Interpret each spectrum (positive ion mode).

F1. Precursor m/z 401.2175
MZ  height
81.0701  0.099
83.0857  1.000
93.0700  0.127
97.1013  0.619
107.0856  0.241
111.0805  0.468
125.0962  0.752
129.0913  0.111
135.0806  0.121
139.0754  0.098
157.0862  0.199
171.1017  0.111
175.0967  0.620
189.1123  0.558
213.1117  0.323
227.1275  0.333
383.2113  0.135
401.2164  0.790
Tentative composition C20H33O8+. Estimated probability 0.70. Retention time: 7.4 min.
Assigned peaks: m/z 401.2164 C20H33O8+ precursor; m/z 227.1275 C12H19O4+; m/z 213.1117 C11H17O4+; m/z 189.1123 C9H17O4+; m/z 175.0967 C8H15O4+; m/z 171.1017 C9H15O3+; m/z 157.0862 C8H13O3+; m/z 139.0754 C8H11O2+; m/z 135.0806 C9H11O+; m/z 129.0913 C7H13O2+; m/z 125.0962 C8H13O+; m/z 111.0805 C7H11O+; m/z 107.0856 C8H11+; m/z 97.1013 C7H13+; m/z 93.0700 C7H9+; m/z 83.0857 C6H11+; m/z 81.0701 C6H9+

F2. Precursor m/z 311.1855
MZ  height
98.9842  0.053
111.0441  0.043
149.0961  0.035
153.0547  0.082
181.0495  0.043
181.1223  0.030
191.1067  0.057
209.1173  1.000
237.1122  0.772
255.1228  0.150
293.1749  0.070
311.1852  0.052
Likely formula C17H26O5 ([M+H]+, ion C17H27O5+). Estimated probability 0.83. Retention time: 9.3 min.
Assigned peaks: m/z 311.1852 C17H27O5+ precursor; m/z 293.1749 C17H25O4+ (loss of H2O); m/z 255.1228 C13H19O5+ (loss of C4H8); m/z 237.1122 C13H17O4+ (loss of C4H10O); m/z 209.1173 C12H17O3+; m/z 191.1067 C12H15O2+; m/z 181.0495 C9H9O4+; m/z 153.0547 C8H9O3+; m/z 111.0441 C6H7O2+

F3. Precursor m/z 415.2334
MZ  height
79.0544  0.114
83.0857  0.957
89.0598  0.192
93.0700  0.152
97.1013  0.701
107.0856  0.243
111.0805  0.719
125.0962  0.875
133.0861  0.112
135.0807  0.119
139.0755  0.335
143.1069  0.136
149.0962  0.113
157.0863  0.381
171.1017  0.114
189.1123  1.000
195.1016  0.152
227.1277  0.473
Tentative composition C21H35O8+. Estimated probability 0.58. Retention time: 8.7 min.
Assigned peaks: m/z 227.1277 C12H19O4+; m/z 195.1016 C11H15O3+; m/z 189.1123 C9H17O4+; m/z 171.1017 C9H15O3+; m/z 157.0863 C8H13O3+; m/z 149.0962 C10H13O+; m/z 143.1069 C8H15O2+; m/z 139.0755 C8H11O2+; m/z 135.0807 C9H11O+; m/z 125.0962 C8H13O+; m/z 111.0805 C7H11O+; m/z 107.0856 C8H11+; m/z 97.1013 C7H13+; m/z 93.0700 C7H9+; m/z 89.0598 C4H9O2+; m/z 83.0857 C6H11+; m/z 79.0544 C6H7+

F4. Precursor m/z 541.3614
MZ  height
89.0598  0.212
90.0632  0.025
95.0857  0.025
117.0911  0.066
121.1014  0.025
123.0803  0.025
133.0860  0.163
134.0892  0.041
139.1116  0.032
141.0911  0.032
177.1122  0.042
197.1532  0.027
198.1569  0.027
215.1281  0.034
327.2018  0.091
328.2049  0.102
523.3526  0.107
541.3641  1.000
Fragments with one fitting formula: 141.0911 C8H13O2+, 139.1116 C9H15O+, 123.0803 C8H11O+, 121.1014 C9H13+, 117.0911 C6H13O2+, 95.0857 C7H11+, 89.0598 C4H9O2+. Possible markers: 89.0598 (polyethylene glycol unit). Candidate ion formulas, none certain: C25H54N2O8P+, score 0.08. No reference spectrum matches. Retention time: 8.3 min.

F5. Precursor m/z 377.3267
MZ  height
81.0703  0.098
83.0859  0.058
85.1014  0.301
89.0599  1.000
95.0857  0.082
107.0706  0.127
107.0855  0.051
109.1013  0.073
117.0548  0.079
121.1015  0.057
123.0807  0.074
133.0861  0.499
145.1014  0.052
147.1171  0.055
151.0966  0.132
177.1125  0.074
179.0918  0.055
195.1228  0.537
Tentatively 2-[2-[2-(2-tridecoxyethoxy)ethoxy]ethoxy]ethanol, CCCCCCCCCCCCCOCCOCCOCCOCCO or a related isomer (C21H44O5, [M+H]+). Likely class: Organooxygen compounds. Estimated probability 0.60. Retention time: 11.1 min.
Chance of each structure for C21H44O5 [M+H]+: 2-[2-[2-(2-tridecoxyethoxy)ethoxy]ethoxy]ethanol, CCCCCCCCCCCCCOCCOCCOCCOCCO: 60%; something else: 40%
Assigned peaks: m/z 195.1228 C8H19O5+; m/z 179.0918 C7H15O5+; m/z 151.0966 C6H15O4+; m/z 147.1171 C11H15+; m/z 145.1014 C11H13+; m/z 123.0807 C8H11O+; m/z 121.1015 C9H13+; m/z 117.0548 C5H9O3+; m/z 109.1013 C8H13+; m/z 107.0855 C8H11+; m/z 107.0706 C4H11O3+; m/z 95.0857 C7H11+; m/z 85.1014 C6H13+; m/z 83.0859 C6H11+; m/z 81.0703 C6H9+

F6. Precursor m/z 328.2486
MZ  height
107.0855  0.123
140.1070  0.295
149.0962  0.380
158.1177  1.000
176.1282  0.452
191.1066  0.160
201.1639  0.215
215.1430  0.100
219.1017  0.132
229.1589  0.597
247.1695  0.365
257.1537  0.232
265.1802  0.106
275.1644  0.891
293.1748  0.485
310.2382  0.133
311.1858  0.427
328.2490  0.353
[M+H]+ of C18H33NO4; probably CC(C)CC1NC(=O)CCCCCCCC(C)OC(=O)CC1O or a near isomer. Estimated probability 0.72. Retention time: 9.0 min.
Assigned peaks: m/z 328.2490 C18H34NO4+ precursor; m/z 310.2382 C18H32NO3+ (loss of H2O); m/z 265.1802 C16H25O3+ (loss of C2H9NO); m/z 247.1695 C16H23O2+ (loss of C2H11NO2); m/z 229.1589 C16H21O+ (loss of C2H13NO3); m/z 215.1430 C15H19O+; m/z 201.1639 C15H21+; m/z 176.1282 C8H18NO3+; m/z 158.1177 C8H16NO2+; m/z 149.0962 C10H13O+; m/z 140.1070 C8H14NO+; m/z 107.0855 C8H11+

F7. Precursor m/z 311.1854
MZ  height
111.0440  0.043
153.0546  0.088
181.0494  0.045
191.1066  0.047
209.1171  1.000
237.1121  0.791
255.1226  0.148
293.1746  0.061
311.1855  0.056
Likely formula C17H26O5 ([M+H]+, ion C17H27O5+). Estimated probability 0.83. Retention time: 10.7 min.
Assigned peaks: m/z 311.1855 C17H27O5+ precursor; m/z 293.1746 C17H25O4+ (loss of H2O); m/z 255.1226 C13H19O5+ (loss of C4H8); m/z 237.1121 C13H17O4+ (loss of C4H10O); m/z 209.1171 C12H17O3+; m/z 191.1066 C12H15O2+; m/z 181.0494 C9H9O4+; m/z 153.0546 C8H9O3+; m/z 111.0440 C6H7O2+

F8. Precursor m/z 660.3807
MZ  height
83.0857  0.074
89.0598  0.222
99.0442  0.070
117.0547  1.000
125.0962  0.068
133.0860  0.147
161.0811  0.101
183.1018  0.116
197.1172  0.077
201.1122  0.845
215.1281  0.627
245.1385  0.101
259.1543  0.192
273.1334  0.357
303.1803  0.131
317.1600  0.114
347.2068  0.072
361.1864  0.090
Likely formula C29H54O15 ([M+NH4]+, ion C29H58NO15+). This scan alone may not settle the call. Estimated probability 0.75. Retention time: 7.1 min.
Chance of each structure for C29H54O15 [M+NH4]+: O=C(O)CCCCCCCC(=O)OCCOCCOCCOCCOCCOCCOCCOCCOCCOCC(=O)O (in silico): 16%; something else: 84%
Assigned peaks: m/z 361.1864 C17H29O8+; m/z 347.2068 C17H31O7+; m/z 317.1600 C15H25O7+; m/z 303.1803 C15H27O6+; m/z 273.1334 C13H21O6+; m/z 259.1543 C13H23O5+; m/z 245.1385 C12H21O5+; m/z 215.1281 C11H19O4+; m/z 201.1122 C10H17O4+; m/z 197.1172 C11H17O3+; m/z 183.1018 C10H15O3+; m/z 161.0811 C7H13O4+; m/z 125.0962 C8H13O+; m/z 117.0547 C5H9O3+; m/z 99.0442 C5H7O2+; m/z 89.0598 C4H9O2+; m/z 83.0857 C6H11+

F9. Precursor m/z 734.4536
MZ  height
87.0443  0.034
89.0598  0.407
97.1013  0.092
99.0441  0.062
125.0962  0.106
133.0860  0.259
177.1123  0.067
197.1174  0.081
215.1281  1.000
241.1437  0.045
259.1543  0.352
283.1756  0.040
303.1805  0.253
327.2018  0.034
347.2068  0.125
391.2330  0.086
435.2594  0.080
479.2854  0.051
Likely formula C33H64O16 ([M+NH4]+, ion C33H68NO16+). Estimated probability 0.85. Retention time: 7.1 min.
Assigned peaks: m/z 391.2330 C19H35O8+; m/z 347.2068 C17H31O7+; m/z 303.1805 C15H27O6+; m/z 259.1543 C13H23O5+; m/z 241.1437 C13H21O4+; m/z 215.1281 C11H19O4+; m/z 197.1174 C11H17O3+; m/z 177.1123 C8H17O4+; m/z 125.0962 C8H13O+; m/z 99.0441 C5H7O2+; m/z 97.1013 C7H13+; m/z 89.0598 C4H9O2+

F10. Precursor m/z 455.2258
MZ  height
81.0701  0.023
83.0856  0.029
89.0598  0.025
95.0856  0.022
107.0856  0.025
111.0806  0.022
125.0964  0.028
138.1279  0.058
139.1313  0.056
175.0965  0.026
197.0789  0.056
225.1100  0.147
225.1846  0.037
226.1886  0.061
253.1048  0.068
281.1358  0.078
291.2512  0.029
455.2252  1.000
Likely formula C21H36O9 ([M+Na]+, ion C21H36NaO9+). This scan alone may not settle the call. Estimated probability 0.71. Retention time: 8.8 min.
Assigned peaks: m/z 455.2252 C21H36NaO9+ precursor; m/z 281.1358 C13H22NaO5+; m/z 253.1048 C11H18NaO5+; m/z 225.1846 C14H25O2+; m/z 225.1100 C10H18NaO4+; m/z 197.0789 C8H14NaO4+; m/z 175.0965 C8H15O4+; m/z 125.0964 C8H13O+; m/z 111.0806 C7H11O+; m/z 107.0856 C8H11+; m/z 95.0856 C7H11+; m/z 89.0598 C4H9O2+; m/z 83.0856 C6H11+; m/z 81.0701 C6H9+

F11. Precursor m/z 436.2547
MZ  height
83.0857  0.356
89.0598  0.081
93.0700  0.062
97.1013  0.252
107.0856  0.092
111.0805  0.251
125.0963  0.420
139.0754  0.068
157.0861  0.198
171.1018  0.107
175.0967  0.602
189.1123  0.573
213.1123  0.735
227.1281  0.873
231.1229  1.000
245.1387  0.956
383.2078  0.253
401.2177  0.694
Tentative composition C20H38NO9+. Retention time: 7.4 min.
Assigned peaks: m/z 401.2177 C20H33O8+ (loss of H2O + NH3); m/z 383.2078 C20H31O7+ (loss of 2 H2O + NH3); m/z 245.1387 C12H21O5+; m/z 231.1229 C11H19O5+; m/z 227.1281 C12H19O4+; m/z 213.1123 C11H17O4+; m/z 189.1123 C9H17O4+; m/z 175.0967 C8H15O4+; m/z 171.1018 C9H15O3+; m/z 157.0861 C8H13O3+; m/z 139.0754 C8H11O2+; m/z 125.0963 C8H13O+; m/z 111.0805 C7H11O+; m/z 107.0856 C8H11+; m/z 97.1013 C7H13+; m/z 93.0700 C7H9+; m/z 89.0598 C4H9O2+; m/z 83.0857 C6H11+

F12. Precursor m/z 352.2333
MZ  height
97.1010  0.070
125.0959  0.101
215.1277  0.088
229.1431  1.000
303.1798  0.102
The ion is C16H34NO7+. Much of the strong signal is not assigned to this ion. Retention time: 7.5 min.

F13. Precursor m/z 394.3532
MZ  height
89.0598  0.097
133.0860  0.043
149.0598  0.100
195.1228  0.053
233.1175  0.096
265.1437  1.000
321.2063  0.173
Likely formula C21H44O5 ([M+NH4]+, ion C21H48NO5+). Much of the strong signal is not assigned to this ion. Retention time: 11.2 min.

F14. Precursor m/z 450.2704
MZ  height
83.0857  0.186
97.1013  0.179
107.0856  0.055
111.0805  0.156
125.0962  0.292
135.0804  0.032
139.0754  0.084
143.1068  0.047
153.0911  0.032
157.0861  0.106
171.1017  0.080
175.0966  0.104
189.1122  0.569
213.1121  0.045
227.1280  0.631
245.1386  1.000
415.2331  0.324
Tentative composition C21H40NO9+. Retention time: 8.7 min.
Assigned peaks: m/z 415.2331 C21H35O8+ (loss of H2O + NH3); m/z 245.1386 C12H21O5+; m/z 227.1280 C12H19O4+; m/z 213.1121 C11H17O4+; m/z 189.1122 C9H17O4+; m/z 175.0966 C8H15O4+; m/z 171.1017 C9H15O3+; m/z 157.0861 C8H13O3+; m/z 143.1068 C8H15O2+; m/z 139.0754 C8H11O2+; m/z 125.0962 C8H13O+; m/z 111.0805 C7H11O+; m/z 107.0856 C8H11+; m/z 97.1013 C7H13+; m/z 83.0857 C6H11+

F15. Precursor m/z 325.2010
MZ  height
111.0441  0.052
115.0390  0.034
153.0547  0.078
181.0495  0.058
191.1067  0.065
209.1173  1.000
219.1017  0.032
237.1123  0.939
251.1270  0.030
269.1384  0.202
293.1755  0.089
Likely formula C18H28O5 ([M+H]+, ion C18H29O5+). Estimated probability 0.84. Retention time: 10.2 min.
Assigned peaks: m/z 293.1755 C17H25O4+ (loss of CH4O); m/z 269.1384 C14H21O5+ (loss of C4H8); m/z 237.1123 C13H17O4+ (loss of C5H12O); m/z 209.1173 C12H17O3+; m/z 191.1067 C12H15O2+; m/z 181.0495 C9H9O4+; m/z 153.0547 C8H9O3+; m/z 111.0441 C6H7O2+

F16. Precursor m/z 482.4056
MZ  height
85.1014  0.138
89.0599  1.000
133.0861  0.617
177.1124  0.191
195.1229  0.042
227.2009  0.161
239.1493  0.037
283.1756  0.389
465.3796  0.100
Likely formula C25H52O7 ([M+NH4]+, ion C25H56NO7+). Estimated probability 0.87. Retention time: 11.0 min.
Chance of each structure for C25H52O7 [M+NH4]+: CCCCCCCCCCCCCOCCOCCOCCOCCOCCOCCO: 27%; CCCCCCCCCCCC(C)OCCOCCOCCOCCOCCOCCO (in silico): 8%; something else: 65%
Assigned peaks: m/z 465.3796 C25H53O7+ (loss of NH3); m/z 283.1756 C12H27O7+; m/z 227.2009 C14H27O2+; m/z 195.1229 C8H19O5+; m/z 85.1014 C6H13+

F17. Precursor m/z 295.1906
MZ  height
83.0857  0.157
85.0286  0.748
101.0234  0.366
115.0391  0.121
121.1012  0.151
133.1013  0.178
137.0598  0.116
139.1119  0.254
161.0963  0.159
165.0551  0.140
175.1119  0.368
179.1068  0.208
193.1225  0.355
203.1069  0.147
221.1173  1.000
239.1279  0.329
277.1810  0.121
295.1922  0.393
Likely formula C17H26O4 ([M+H]+, ion C17H27O4+). Estimated probability 0.85. Retention time: 9.7 min.
Assigned peaks: m/z 295.1922 C17H27O4+ precursor; m/z 277.1810 C17H25O3+ (loss of H2O); m/z 239.1279 C13H19O4+ (loss of C4H8); m/z 221.1173 C13H17O3+ (loss of C4H10O); m/z 193.1225 C12H17O2+; m/z 179.1068 C11H15O2+; m/z 175.1119 C12H15O+; m/z 165.0551 C9H9O3+; m/z 161.0963 C11H13O+; m/z 139.1119 C9H15O+; m/z 137.0598 C8H9O2+; m/z 121.1012 C9H13+; m/z 115.0391 C5H7O3+; m/z 101.0234 C4H5O3+; m/z 85.0286 C4H5O2+; m/z 83.0857 C6H11+

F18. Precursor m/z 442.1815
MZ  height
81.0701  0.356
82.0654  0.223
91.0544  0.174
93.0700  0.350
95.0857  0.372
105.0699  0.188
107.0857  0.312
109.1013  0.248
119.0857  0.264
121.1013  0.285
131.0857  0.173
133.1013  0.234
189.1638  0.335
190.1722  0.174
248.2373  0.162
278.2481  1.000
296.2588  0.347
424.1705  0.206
Neutral losses: H2O to 424.1705. Fragments with one fitting formula: 131.0857 C10H11+, 121.1013 C9H13+, 119.0857 C9H11+, 109.1013 C8H13+, 107.0857 C8H11+, 105.0699 C8H9+, 95.0857 C7H11+, 93.0700 C7H9+, 91.0544 C7H7+, 82.0654 C5H8N+, 81.0701 C6H9+. Possible markers: 91.0544 (benzyl or tropylium). No confident formula. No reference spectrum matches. Retention time: 9.4 min.

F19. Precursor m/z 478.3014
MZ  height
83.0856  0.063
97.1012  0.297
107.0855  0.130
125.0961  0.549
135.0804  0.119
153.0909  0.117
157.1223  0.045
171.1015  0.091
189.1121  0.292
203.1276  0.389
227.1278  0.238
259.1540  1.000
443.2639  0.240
Tentative composition C23H44NO9+. Retention time: 10.0 min.
Assigned peaks: m/z 443.2639 C23H39O8+ (loss of H2O + NH3); m/z 259.1540 C13H23O5+; m/z 227.1278 C12H19O4+; m/z 203.1276 C10H19O4+; m/z 189.1121 C9H17O4+; m/z 171.1015 C9H15O3+; m/z 157.1223 C9H17O2+; m/z 153.0909 C9H13O2+; m/z 135.0804 C9H11O+; m/z 125.0961 C8H13O+; m/z 107.0855 C8H11+; m/z 97.1012 C7H13+; m/z 83.0856 C6H11+

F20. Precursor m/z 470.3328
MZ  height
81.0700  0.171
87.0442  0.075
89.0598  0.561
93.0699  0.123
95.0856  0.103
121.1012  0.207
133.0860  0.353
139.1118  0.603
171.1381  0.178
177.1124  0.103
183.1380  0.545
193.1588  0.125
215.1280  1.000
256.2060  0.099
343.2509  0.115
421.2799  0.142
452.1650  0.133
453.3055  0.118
Likely formula C22H44O9 ([M+NH4]+, ion C22H48NO9+). This scan alone may not settle the call. Estimated probability 0.70. Retention time: 8.4 min.
Assigned peaks: m/z 453.3055 C22H45O9+ (loss of NH3); m/z 421.2799 C21H41O8+ (loss of CH7NO); m/z 256.2060 C18H26N+; m/z 215.1280 C11H19O4+; m/z 193.1588 C13H21O+; m/z 183.1380 C11H19O2+; m/z 177.1124 C8H17O4+; m/z 171.1381 C10H19O2+; m/z 139.1118 C9H15O+; m/z 121.1012 C9H13+; m/z 95.0856 C7H11+; m/z 93.0699 C7H9+; m/z 89.0598 C4H9O2+; m/z 87.0442 C4H7O2+; m/z 81.0700 C6H9+

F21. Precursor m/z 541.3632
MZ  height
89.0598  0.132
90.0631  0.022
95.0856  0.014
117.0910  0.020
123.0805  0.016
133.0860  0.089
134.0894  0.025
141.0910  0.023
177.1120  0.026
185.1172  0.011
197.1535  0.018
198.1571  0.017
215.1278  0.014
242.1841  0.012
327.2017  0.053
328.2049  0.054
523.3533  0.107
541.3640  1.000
Tentative composition C32H49N2O5+. This scan alone may not settle the call. Estimated probability 0.80. Retention time: 8.3 min.
Assigned peaks: m/z 541.3640 C32H49N2O5+ precursor; m/z 523.3533 C32H47N2O4+ (loss of H2O); m/z 215.1278 C11H19O4+; m/z 197.1535 C12H21O2+; m/z 185.1172 C10H17O3+; m/z 141.0910 C8H13O2+; m/z 123.0805 C8H11O+; m/z 117.0910 C6H13O2+; m/z 95.0856 C7H11+

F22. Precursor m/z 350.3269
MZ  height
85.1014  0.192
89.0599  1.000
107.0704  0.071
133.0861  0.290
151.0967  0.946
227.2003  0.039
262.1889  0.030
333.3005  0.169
Tentatively 2-[2-(2-tridecoxyethoxy)ethoxy]ethanol, CCCCCCCCCCCCCOCCOCCOCCO or a related isomer (C19H40O4, [M+NH4]+). Likely class: Organooxygen compounds. Estimated probability 0.55. Retention time: 11.2 min.
Chance of each structure for C19H40O4 [M+NH4]+: 2-[2-(2-tridecoxyethoxy)ethoxy]ethanol, CCCCCCCCCCCCCOCCOCCOCCO: 55%; 2-[2-[2-(11-methyldodecoxy)ethoxy]ethoxy]ethanol, CC(C)CCCCCCCCCCOCCOCCOCCO: 7%; something else: 38%
Assigned peaks: m/z 333.3005 C19H41O4+ (loss of NH3); m/z 151.0967 C6H15O4+; m/z 107.0704 C4H11O3+; m/z 85.1014 C6H13+

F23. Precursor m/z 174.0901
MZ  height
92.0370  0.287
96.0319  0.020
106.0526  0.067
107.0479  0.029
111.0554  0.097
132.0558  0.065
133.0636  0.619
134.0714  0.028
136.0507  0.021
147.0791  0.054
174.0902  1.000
Fragments with one fitting formula: 132.0558 C7H6N3+. No confident formula. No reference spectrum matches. Retention time: 11.1 min.

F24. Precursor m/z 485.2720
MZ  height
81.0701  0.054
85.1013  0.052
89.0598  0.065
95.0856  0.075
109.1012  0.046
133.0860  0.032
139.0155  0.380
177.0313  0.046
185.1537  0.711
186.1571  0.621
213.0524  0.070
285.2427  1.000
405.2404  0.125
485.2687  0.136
Tentative composition C23H42NaO9+. Another ion of the same compound would help confirm this. Estimated probability 0.59. Retention time: 9.7 min.
Assigned peaks: m/z 485.2687 C23H42NaO9+ precursor; m/z 285.2427 C17H33O3+; m/z 185.1537 C11H21O2+; m/z 109.1012 C8H13+; m/z 95.0856 C7H11+; m/z 89.0598 C4H9O2+; m/z 85.1013 C6H13+; m/z 81.0701 C6H9+

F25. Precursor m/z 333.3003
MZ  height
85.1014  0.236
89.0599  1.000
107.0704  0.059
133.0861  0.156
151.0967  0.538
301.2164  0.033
Tentatively 2-[2-(2-tridecoxyethoxy)ethoxy]ethanol, CCCCCCCCCCCCCOCCOCCOCCO or a related isomer (C19H40O4, [M+H]+). Estimated probability 0.61. Retention time: 11.0 min.
Chance of each structure for C19H40O4 [M+H]+: 2-[2-(2-tridecoxyethoxy)ethoxy]ethanol, CCCCCCCCCCCCCOCCOCCOCCO: 61%; 2-[2-[2-(11-methyldodecoxy)ethoxy]ethoxy]ethanol, CC(C)CCCCCCCCCCOCCOCCOCCO: 4%; something else: 35%
Assigned peaks: m/z 151.0967 C6H15O4+; m/z 107.0704 C4H11O3+; m/z 85.1014 C6H13+

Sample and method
Source given for the study: environmental samples
Mass spectrometer: Q Exactive
Preparation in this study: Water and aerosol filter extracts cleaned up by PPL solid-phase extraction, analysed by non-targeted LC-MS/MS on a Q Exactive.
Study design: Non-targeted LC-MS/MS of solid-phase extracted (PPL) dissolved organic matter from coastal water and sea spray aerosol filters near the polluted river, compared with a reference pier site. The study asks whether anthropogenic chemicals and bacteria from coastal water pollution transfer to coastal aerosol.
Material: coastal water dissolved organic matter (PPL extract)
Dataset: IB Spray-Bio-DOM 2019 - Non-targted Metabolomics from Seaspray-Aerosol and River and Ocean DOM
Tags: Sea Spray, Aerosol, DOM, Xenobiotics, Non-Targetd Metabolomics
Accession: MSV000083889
